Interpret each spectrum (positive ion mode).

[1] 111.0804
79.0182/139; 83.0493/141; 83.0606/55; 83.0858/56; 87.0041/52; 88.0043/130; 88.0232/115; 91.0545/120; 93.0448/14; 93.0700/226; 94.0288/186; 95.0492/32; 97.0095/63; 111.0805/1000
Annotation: Likely formula C7H10O ([M+H]+, ion C7H11O+). Elutes at 2.8 min.

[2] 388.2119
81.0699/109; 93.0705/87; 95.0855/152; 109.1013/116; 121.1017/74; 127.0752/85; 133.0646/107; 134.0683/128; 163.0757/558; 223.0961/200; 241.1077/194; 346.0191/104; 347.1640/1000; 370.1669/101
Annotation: Best ion formula, uncertain: C22H30NO5+. A better scan would help confirm this. Elutes at 5.4 min.
Fragment ions: m/z 81.0699 C6H9+ | m/z 93.0705 C7H9+ | m/z 95.0855 C7H11+ | m/z 109.1013 C8H13+ | m/z 121.1017 C9H13+ | m/z 127.0752 C7H11O2+ | m/z 133.0646 C9H9O+ | m/z 163.0757 C10H11O2+ | m/z 223.0961 C12H15O4+ | m/z 241.1077 C12H17O5+

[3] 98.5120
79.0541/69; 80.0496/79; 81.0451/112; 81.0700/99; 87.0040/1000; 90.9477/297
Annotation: Formula: undetermined. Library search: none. Elutes at 3.7 min.

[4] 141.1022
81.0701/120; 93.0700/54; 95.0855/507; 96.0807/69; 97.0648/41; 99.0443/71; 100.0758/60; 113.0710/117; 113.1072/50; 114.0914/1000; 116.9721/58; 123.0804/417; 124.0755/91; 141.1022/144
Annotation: Likely formula C7H12N2O ([M+H]+, ion C7H13N2O+). Elutes at 1.1 min.
Fragment ions: m/z 81.0701 C6H9+ | m/z 96.0807 C6H10N+ | m/z 97.0648 C6H9O+ | m/z 100.0758 C5H10NO+ | m/z 113.0710 C5H9N2O+ | m/z 113.1072 C6H13N2+ | m/z 114.0914 C6H12NO+ | m/z 124.0755 C7H10NO+ | m/z 141.1022 precursor

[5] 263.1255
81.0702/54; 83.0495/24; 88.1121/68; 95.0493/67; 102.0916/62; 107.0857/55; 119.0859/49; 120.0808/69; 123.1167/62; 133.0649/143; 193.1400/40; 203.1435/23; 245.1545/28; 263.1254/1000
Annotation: By mass alone: 123.1167 C9H15+, 120.0808 C8H10N+, 119.0859 C9H11+, 107.0857 C8H11+, 102.0916 C5H12NO+, 95.0493 C6H7O+, 88.1121 C5H14N+, 83.0495 C5H7O+, 81.0702 C6H9+. Commonly read as 120.0808 (phenylalanine immonium), though other structures fit. Formula: undetermined. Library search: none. Elutes at 3.4 min.

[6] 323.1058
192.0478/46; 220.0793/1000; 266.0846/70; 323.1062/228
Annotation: Likely formula C15H18N2O4S ([M+H]+, ion C15H19N2O4S+). Likely class: Carboxylic acids and derivatives. Elutes at 3.5 min.
Fragment ions: m/z 192.0478 C10H10NOS+ | m/z 220.0793 C12H14NOS+ | m/z 266.0846 C13H16NO3S+ | m/z 323.1062 precursor

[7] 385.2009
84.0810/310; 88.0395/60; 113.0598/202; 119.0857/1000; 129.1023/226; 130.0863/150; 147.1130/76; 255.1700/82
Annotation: By mass alone: 147.1130 C6H15N2O2+, 130.0863 C6H12NO2+, 129.1023 C6H13N2O+, 119.0857 C9H11+, 113.0598 C6H9O2+, 88.0395 C3H6NO2+, 84.0810 C5H10N+. Commonly read as 84.0810 (lysine or pipecolate immonium), though other structures fit. Formula: undetermined. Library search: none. Elutes at 4.8 min.

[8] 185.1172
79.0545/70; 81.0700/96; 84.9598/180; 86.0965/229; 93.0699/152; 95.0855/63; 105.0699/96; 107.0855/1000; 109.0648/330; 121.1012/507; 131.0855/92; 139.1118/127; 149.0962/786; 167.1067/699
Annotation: Losses from the precursor: H2O to 167.1067, 2 H2O to 149.0962, CH2O2 to 139.1118, CH2O2 + H2O to 121.1012. By mass alone: 139.1118 C9H15O+, 121.1012 C9H13+, 109.0648 C7H9O+, 107.0855 C8H11+, 95.0855 C7H11+, 93.0699 C7H9+, 81.0700 C6H9+, 79.0545 C6H7+. Formula: undetermined. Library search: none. Elutes at 2.2 min.

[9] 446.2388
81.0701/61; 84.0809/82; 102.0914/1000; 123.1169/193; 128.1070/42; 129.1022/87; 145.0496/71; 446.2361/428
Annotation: Best ion formula, uncertain: C21H36NO9+. Elutes at 2.0 min.
Fragment ions: m/z 81.0701 C6H9+ | m/z 84.0809 C5H10N+ | m/z 102.0914 C5H12NO+ | m/z 123.1169 C9H15+ | m/z 128.1070 C7H14NO+ | m/z 145.0496 C6H9O4+ | m/z 446.2361 precursor
Ranked candidates for C21H35NO9 [M+H]+: CC1(C)CC(OC(=O)CCC(=O)OCCOC(=O)CCC(=O)O)CC(C)(C)N1CCO (in silico) (0.21) | something else (0.79)

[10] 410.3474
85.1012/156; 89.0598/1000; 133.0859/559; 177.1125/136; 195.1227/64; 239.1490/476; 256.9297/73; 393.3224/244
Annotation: [M+NH4]+ of C21H44O6; a weak lead is 2-[2-[2-[2-(2-undecoxyethoxy)ethoxy]ethoxy]ethoxy]ethanol, CCCCCCCCCCCOCCOCCOCCOCCOCCO or something close to it. Elutes at 5.5 min.
Fragment ions: m/z 85.1012 C6H13+ | m/z 195.1227 C8H19O5+ | m/z 239.1490 C10H23O6+ | m/z 393.3224 C21H45O6+
Ranked candidates for C21H44O6 [M+NH4]+: 2-[2-[2-[2-(2-undecoxyethoxy)ethoxy]ethoxy]ethoxy]ethanol, CCCCCCCCCCCOCCOCCOCCOCCOCCO (0.66) | CC(C)CCCCCCCCOCCOCCOCCOCCOCCO (0.05) | something else (0.29)

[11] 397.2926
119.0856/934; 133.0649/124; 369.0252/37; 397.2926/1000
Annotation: A weak lead: MG 18:0;O, C21H42O5, [M+Na]+. Another ion of the same compound would help confirm this. Elutes at 5.2 min.
Fragment ions: m/z 119.0856 C9H11+ | m/z 133.0649 C9H9O+ | m/z 397.2926 precursor

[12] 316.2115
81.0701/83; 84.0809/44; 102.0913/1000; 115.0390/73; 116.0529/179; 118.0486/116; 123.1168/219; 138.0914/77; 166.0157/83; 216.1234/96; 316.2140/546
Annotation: By mass alone: 138.0914 C8H12NO+, 123.1168 C9H15+, 115.0390 C5H7O3+, 102.0913 C5H12NO+, 81.0701 C6H9+. Formula candidates: C16H30NO5+ (72% of fragment height). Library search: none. Elutes at 4.0 min.

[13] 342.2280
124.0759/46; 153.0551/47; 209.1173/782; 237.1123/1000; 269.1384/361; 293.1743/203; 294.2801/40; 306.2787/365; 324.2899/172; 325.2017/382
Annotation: Likely formula C18H28O5 ([M+NH4]+, ion C18H32NO5+). Elutes at 4.9 min.
Fragment ions: m/z 153.0551 C8H9O3+ | m/z 209.1173 C12H17O3+ | m/z 269.1384 C14H21O5+ | m/z 293.1743 C17H25O4+ | m/z 325.2017 C18H29O5+

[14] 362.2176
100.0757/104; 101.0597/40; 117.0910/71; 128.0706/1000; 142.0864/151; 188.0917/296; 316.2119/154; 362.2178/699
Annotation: Best ion formula, uncertain: C18H28N5O3+. Another ion of the same compound would help confirm this. Elutes at 1.8 min.
Fragment ions: m/z 100.0757 C5H10NO+ | m/z 101.0597 C5H9O2+ | m/z 117.0910 C6H13O2+ | m/z 128.0706 C6H10NO2+ | m/z 142.0864 C7H12NO2+ | m/z 316.2119 C17H26N5O+ | m/z 362.2178 precursor

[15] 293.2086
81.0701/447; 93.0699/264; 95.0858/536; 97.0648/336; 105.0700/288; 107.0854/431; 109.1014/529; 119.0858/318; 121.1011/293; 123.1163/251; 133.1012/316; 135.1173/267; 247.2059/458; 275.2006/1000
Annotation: By mass alone: 123.1163 C9H15+, 109.1014 C8H13+, 97.0648 C6H9O+, 95.0858 C7H11+, 93.0699 C7H9+, 81.0701 C6H9+. Formula: undetermined. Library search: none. Elutes at 5.1 min.

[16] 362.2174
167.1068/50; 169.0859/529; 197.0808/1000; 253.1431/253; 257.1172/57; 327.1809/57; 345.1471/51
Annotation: Likely formula C17H28O7 ([M+NH4]+, ion C17H32NO7+). Elutes at 4.1 min.
Fragment ions: m/z 167.1068 C10H15O2+ | m/z 169.0859 C9H13O3+ | m/z 197.0808 C10H13O4+ | m/z 253.1431 C14H21O4+ | m/z 327.1809 C17H27O6+

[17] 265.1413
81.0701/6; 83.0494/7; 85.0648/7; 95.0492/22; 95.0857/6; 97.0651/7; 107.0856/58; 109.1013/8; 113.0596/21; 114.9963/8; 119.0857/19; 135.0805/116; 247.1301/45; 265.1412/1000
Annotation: Best ion formula, uncertain: C13H22NaO4+. Elutes at 3.3 min.
Fragment ions: m/z 81.0701 C6H9+ | m/z 83.0494 C5H7O+ | m/z 85.0648 C5H9O+ | m/z 95.0492 C6H7O+ | m/z 95.0857 C7H11+ | m/z 97.0651 C6H9O+ | m/z 107.0856 C8H11+ | m/z 109.1013 C8H13+ | m/z 113.0596 C6H9O2+ | m/z 119.0857 C9H11+ | m/z 135.0805 C9H11O+ | m/z 247.1301 C13H20NaO3+ | m/z 265.1412 precursor

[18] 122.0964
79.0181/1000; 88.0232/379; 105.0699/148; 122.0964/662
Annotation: The ion is C8H12N+. Some main peaks are unassigned, so the spectrum may be mixed. Elutes at 0.6 min.

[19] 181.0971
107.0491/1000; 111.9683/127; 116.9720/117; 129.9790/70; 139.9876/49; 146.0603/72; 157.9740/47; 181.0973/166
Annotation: Best ion formula, uncertain: C9H13N2O2+. Elutes at 4.2 min.
Fragment ions: m/z 107.0491 C7H7O+ | m/z 146.0603 C9H8NO+ | m/z 181.0973 precursor

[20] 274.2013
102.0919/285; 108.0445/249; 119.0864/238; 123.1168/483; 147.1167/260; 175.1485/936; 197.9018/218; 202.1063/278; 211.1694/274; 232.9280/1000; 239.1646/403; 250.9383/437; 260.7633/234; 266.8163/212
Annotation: The ion is C14H28NO4+. A better scan would help confirm this. Elutes at 3.2 min.
Fragment ions: m/z 119.0864 C9H11+ | m/z 123.1168 C9H15+ | m/z 147.1167 C11H15+ | m/z 175.1485 C13H19+ | m/z 211.1694 C13H23O2+ | m/z 239.1646 C14H23O3+

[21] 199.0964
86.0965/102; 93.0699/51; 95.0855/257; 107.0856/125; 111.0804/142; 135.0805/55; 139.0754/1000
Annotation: Losses from the precursor: C2H4O2 to 139.0754. By mass alone: 135.0805 C9H11O+, 111.0804 C7H11O+, 107.0856 C8H11+, 95.0855 C7H11+, 93.0699 C7H9+. Formula: undetermined. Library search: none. Elutes at 2.6 min.

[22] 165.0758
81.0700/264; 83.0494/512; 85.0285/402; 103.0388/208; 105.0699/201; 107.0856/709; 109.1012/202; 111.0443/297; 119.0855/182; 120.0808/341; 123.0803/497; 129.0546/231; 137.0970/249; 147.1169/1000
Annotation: Losses from the precursor: 2 H2O to 129.0546, 3 H2O to 111.0443. By mass alone: 103.0388 C4H7O3+. Formula: undetermined. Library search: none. Elutes at 2.4 min.

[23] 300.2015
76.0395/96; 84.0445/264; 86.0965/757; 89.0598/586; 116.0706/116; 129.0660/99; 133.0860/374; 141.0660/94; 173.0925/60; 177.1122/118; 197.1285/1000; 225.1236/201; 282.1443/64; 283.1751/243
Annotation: The ion is C12H30NO7+. Elutes at 1.5 min.
Fragment ions: m/z 89.0598 C4H9O2+ | m/z 133.0860 C6H13O3+ | m/z 283.1751 C12H27O7+

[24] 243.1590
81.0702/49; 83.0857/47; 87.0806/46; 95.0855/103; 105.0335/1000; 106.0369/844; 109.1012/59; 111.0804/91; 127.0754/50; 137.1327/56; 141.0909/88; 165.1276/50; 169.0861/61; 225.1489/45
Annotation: Likely formula C13H22O4 ([M+H]+, ion C13H23O4+). Elutes at 3.4 min.
Fragment ions: m/z 81.0702 C6H9+ | m/z 83.0857 C6H11+ | m/z 87.0806 C5H11O+ | m/z 95.0855 C7H11+ | m/z 105.0335 C7H5O+ | m/z 109.1012 C8H13+ | m/z 111.0804 C7H11O+ | m/z 127.0754 C7H11O2+ | m/z 137.1327 C10H17+ | m/z 141.0909 C8H13O2+ | m/z 165.1276 C11H17O+ | m/z 169.0861 C9H13O3+ | m/z 225.1489 C13H21O3+

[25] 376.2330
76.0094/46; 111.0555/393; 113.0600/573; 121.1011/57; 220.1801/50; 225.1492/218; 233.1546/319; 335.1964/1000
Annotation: The ion is C18H34NO7+. A better scan would help confirm this. Elutes at 4.0 min.

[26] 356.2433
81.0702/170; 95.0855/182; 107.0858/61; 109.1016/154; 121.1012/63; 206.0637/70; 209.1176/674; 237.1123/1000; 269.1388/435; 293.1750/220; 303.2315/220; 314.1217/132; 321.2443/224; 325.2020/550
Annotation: Likely formula C19H30O5 ([M+NH4]+, ion C19H34NO5+). A better scan would help confirm this. Elutes at 4.9 min.
Fragment ions: m/z 81.0702 C6H9+ | m/z 95.0855 C7H11+ | m/z 107.0858 C8H11+ | m/z 109.1016 C8H13+ | m/z 121.1012 C9H13+ | m/z 209.1176 C12H17O3+ | m/z 269.1388 C14H21O5+ | m/z 293.1750 C17H25O4+ | m/z 325.2020 C18H29O5+

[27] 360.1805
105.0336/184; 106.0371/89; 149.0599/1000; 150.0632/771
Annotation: Best ion formula, uncertain: C20H26NO5+. Elutes at 4.7 min.
Fragment ions: m/z 105.0336 C7H5O+ | m/z 149.0599 C9H9O2+

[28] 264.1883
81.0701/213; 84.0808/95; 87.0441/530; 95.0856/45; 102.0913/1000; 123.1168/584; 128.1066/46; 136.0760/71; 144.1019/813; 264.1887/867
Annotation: Formula: undetermined. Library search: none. Elutes at 1.8 min.

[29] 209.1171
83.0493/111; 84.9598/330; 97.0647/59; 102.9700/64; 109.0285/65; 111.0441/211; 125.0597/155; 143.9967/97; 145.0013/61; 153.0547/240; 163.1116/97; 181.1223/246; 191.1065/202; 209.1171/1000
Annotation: The ion is C12H17O3+. Elutes at 4.2 min.
Fragment ions: m/z 83.0493 C5H7O+ | m/z 97.0647 C6H9O+ | m/z 109.0285 C6H5O2+ | m/z 111.0441 C6H7O2+ | m/z 125.0597 C7H9O2+ | m/z 153.0547 C8H9O3+ | m/z 163.1116 C11H15O+ | m/z 181.1223 C11H17O2+ | m/z 191.1065 C12H15O2+ | m/z 209.1171 precursor

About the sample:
Source: Homo sapiens
Instrument: Q Exactive
Sample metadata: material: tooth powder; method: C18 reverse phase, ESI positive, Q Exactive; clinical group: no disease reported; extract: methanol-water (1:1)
Dataset: phase2 1000 teeth
Repository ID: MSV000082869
